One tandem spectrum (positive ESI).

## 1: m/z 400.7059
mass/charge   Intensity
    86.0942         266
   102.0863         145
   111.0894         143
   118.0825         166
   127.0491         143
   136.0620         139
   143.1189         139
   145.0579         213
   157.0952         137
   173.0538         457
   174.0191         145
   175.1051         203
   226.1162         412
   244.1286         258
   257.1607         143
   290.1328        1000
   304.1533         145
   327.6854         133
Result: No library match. Formula: undetermined. Fragments with one fitting formula: 173.0538 C6H9N2O4+. RT 162 s.

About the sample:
Source given for the study: Homo sapiens
MS platform: maXis
Preparation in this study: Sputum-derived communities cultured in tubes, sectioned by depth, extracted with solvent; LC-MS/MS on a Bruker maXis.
Sample metadata: material: sputum culture section
Project: 3D WinCF Tubes
